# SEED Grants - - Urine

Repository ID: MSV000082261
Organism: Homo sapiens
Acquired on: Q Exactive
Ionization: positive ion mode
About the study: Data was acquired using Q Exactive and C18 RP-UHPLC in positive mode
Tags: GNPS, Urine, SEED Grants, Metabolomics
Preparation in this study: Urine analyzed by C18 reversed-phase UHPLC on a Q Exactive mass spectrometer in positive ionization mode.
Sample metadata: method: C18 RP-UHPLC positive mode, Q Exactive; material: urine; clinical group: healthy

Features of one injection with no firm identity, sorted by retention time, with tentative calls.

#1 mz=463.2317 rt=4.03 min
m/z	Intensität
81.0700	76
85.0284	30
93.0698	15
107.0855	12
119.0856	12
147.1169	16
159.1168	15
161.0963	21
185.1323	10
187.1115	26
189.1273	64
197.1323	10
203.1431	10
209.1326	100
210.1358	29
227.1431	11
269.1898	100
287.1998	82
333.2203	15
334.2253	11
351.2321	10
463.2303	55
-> C25H35O8+; most likely C25H34O8 as [M+H]+. No structure assigned. Confidence 0.75.
Structure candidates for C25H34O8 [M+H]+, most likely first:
7% 6-dehydrotestosterone 17-glucosiduronic acid, CC12CCC(=O)C=C1C=CC1C2CCC2(C)C(OC3OC(C(=O)O)C(O)C(O)C3O)CCC12
5% CC12CCC3C(CC=C4C=C(OC5OC(C(=O)O)C(O)C(O)C5O)CCC43C)C1CCC2=O
88% other
Peak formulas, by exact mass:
m/z 81.0700 C6H9+
m/z 85.0284 C4H5O2+
m/z 93.0698 C7H9+
m/z 107.0855 C8H11+
m/z 119.0856 C9H11+
m/z 147.1169 C11H15+
m/z 159.1168 C12H15+
m/z 161.0963 C11H13O+
m/z 185.1323 C14H17+
m/z 187.1115 C13H15O+
m/z 189.1273 C13H17O+
m/z 197.1323 C15H17+
m/z 203.1431 C14H19O+
m/z 209.1326 C16H17+
m/z 227.1431 C16H19O+
m/z 269.1898 C19H25O+
m/z 287.1998 C19H27O2+
m/z 333.2203 C24H29O+
m/z 351.2321 C24H31O2+
m/z 463.2303 C25H35O8+ precursor

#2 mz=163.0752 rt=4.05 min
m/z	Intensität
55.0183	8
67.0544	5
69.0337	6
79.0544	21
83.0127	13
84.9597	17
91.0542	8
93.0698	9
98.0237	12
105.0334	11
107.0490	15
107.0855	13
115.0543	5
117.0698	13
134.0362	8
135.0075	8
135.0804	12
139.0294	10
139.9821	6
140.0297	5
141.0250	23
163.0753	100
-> Composition C10H11O2+; not identified further. Confidence 0.99.
Peak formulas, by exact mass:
m/z 55.0183 C3H3O+
m/z 67.0544 C5H7+ (loss of C5H4O2)
m/z 69.0337 C4H5O+ (loss of C6H6O)
m/z 79.0544 C6H7+ (loss of C4H4O2)
m/z 83.0127 C4H3O2+ (loss of C6H8)
m/z 91.0542 C7H7+ (loss of C3H4O2)
m/z 93.0698 C7H9+ (loss of C3H2O2)
m/z 105.0334 C7H5O+ (loss of C3H6O)
m/z 107.0490 C7H7O+ (loss of C3H4O)
m/z 107.0855 C8H11+ (loss of C2O2)
m/z 115.0543 C9H7+ (loss of CH4O2)
m/z 117.0698 C9H9+ (loss of CH2O2)
m/z 134.0362 C8H6O2+•
m/z 135.0804 C9H11O+ (loss of CO)
m/z 163.0753 C10H11O2+ precursor

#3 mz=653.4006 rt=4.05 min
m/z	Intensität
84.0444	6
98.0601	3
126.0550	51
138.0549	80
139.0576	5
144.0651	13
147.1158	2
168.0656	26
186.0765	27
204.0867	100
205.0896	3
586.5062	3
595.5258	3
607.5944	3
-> [M+H]+ of C34H56N2O10; a weak lead is CC(=O)NC1C(OC2CCC3(C)C(C2)CC(O)C2C3CCC3(C)C(C(C)CCC(=O)NCC(=O)O)CCC23)OC(CO)C(O)C1O or something close to it. Confidence 0.51.
Structure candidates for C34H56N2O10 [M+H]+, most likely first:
30% CC(=O)NC1C(OC2CC3CC(O)CCC3(C)C3CCC4(C)C(C(C)CCC(=O)NCC(=O)O)CCC4C23)OC(CO)C(O)C1O
20% CC(=O)NC1C(OC2CCC3(C)C(C2)CC(O)C2C3CCC3(C)C(C(C)CCC(=O)NCC(=O)O)CCC23)OC(CO)C(O)C1O
50% other
Peak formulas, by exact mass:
m/z 84.0444 C4H6NO+
m/z 126.0550 C6H8NO2+
m/z 138.0549 C7H8NO2+
m/z 144.0651 C6H10NO3+
m/z 168.0656 C8H10NO3+
m/z 186.0765 C8H12NO4+
m/z 204.0867 C8H14NO5+

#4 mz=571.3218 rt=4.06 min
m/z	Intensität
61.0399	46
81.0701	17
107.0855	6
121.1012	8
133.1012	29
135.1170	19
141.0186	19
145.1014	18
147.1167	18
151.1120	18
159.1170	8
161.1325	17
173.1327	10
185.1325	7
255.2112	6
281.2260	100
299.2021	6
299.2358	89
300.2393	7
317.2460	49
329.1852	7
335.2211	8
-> Small ions: 173.1327 C13H17+, 161.1325 C12H17+, 159.1170 C12H15+, 151.1120 C10H15O+, 147.1167 C11H15+, 145.1014 C11H13+, 141.0186 C6H5O4+, 135.1170 C10H15+, 133.1012 C10H13+, 121.1012 C9H13+, 107.0855 C8H11+, 81.0701 C6H9+. Candidate ion formulas, none certain: C28H47N2O10+ (score 0.44, explains 97%). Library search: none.

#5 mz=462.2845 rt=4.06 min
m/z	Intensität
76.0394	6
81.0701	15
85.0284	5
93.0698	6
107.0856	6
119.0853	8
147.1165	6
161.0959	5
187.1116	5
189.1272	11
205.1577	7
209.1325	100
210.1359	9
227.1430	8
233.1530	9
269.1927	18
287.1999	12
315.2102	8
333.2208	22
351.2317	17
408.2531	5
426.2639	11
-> C26H40NO6+; most likely C26H39NO6 as [M+H]+. No structure assigned. Confidence 0.77.
Structure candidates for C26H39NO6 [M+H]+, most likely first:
10% CC(CCC(=O)NCC(=O)O)C1CCC2C3C(O)CC4=CC(=O)CCC4(C)C3CC(O)C12C (in silico)
90% other
Peak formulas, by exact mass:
m/z 76.0394 C2H6NO2+
m/z 81.0701 C6H9+
m/z 85.0284 C4H5O2+
m/z 93.0698 C7H9+
m/z 107.0856 C8H11+
m/z 119.0853 C9H11+
m/z 147.1165 C11H15+
m/z 161.0959 C11H13O+
m/z 187.1116 C13H15O+
m/z 189.1272 C13H17O+
m/z 205.1577 C14H21O+
m/z 209.1325 C16H17+
m/z 227.1430 C16H19O+
m/z 233.1530 C15H21O2+
m/z 287.1999 C19H27O2+
m/z 315.2102 C24H27+
m/z 333.2208 C24H29O+
m/z 351.2317 C24H31O2+
m/z 408.2531 C26H34NO3+ (loss of 3 H2O)
m/z 426.2639 C26H36NO4+ (loss of 2 H2O)

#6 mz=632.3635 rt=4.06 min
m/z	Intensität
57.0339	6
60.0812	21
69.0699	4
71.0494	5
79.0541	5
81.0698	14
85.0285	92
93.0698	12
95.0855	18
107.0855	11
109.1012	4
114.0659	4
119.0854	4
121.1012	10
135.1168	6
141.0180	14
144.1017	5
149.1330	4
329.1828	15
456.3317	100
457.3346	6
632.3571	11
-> Losses from the precursor: C6H8O6 to 456.3317. Candidate ion formulas, none certain: C31H54NO12+ (score 0.62, explains 94%). Assuming C31H54NO12+: fragments: 456.3317 C25H46NO6+, 141.0180 C6H5O4+, 135.1168 C10H15+, 121.1012 C9H13+, 119.0854 C9H11+, 107.0855 C8H11+, 95.0855 C7H11+, 93.0698 C7H9+, 85.0285 C4H5O2+, 81.0698 C6H9+, 79.0541 C6H7+, 71.0494 C4H7O+, 69.0699 C5H9+, 57.0339 C3H5O+. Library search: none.

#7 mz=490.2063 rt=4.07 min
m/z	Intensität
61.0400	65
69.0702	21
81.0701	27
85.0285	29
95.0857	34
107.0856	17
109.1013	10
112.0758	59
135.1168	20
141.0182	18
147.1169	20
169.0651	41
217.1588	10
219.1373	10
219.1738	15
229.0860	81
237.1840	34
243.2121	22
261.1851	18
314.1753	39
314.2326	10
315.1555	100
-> C25H32NO9+; most likely C25H31NO9 as [M+H]+. No structure assigned. A better scan would help confirm this. Confidence 0.83.
Structure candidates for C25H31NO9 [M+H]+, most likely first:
12% COc1cc(C=CC=CC=CC(=O)N2CCCCC2)ccc1OC1OC(C(=O)O)C(O)C(O)C1O (in silico)
88% other
Peak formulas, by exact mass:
m/z 69.0702 C5H9+
m/z 81.0701 C6H9+
m/z 85.0285 C4H5O2+
m/z 95.0857 C7H11+
m/z 107.0856 C8H11+
m/z 109.1013 C8H13+
m/z 112.0758 C6H10NO+
m/z 135.1168 C10H15+
m/z 141.0182 C6H5O4+
m/z 147.1169 C11H15+
m/z 169.0651 C12H9O+
m/z 217.1588 C15H21O+
m/z 219.1373 C14H19O2+
m/z 219.1738 C15H23O+
m/z 229.0860 C14H13O3+
m/z 237.1840 C15H25O2+
m/z 261.1851 C17H25O2+
m/z 314.1753 C19H24NO3+

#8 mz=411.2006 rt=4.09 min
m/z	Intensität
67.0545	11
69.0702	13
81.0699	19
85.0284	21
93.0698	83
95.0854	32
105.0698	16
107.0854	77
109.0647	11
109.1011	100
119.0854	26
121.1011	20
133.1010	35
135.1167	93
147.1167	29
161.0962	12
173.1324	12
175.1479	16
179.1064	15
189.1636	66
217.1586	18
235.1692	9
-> Best ion formula, uncertain: C21H31O8+. Confidence 0.81.
Peak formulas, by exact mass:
m/z 67.0545 C5H7+
m/z 69.0702 C5H9+
m/z 81.0699 C6H9+
m/z 85.0284 C4H5O2+
m/z 93.0698 C7H9+
m/z 95.0854 C7H11+
m/z 105.0698 C8H9+
m/z 107.0854 C8H11+
m/z 109.0647 C7H9O+
m/z 109.1011 C8H13+
m/z 119.0854 C9H11+
m/z 121.1011 C9H13+
m/z 133.1010 C10H13+
m/z 135.1167 C10H15+
m/z 147.1167 C11H15+
m/z 161.0962 C11H13O+
m/z 173.1324 C13H17+
m/z 175.1479 C13H19+
m/z 179.1064 C11H15O2+
m/z 189.1636 C14H21+
m/z 217.1586 C15H21O+
m/z 235.1692 C15H23O2+
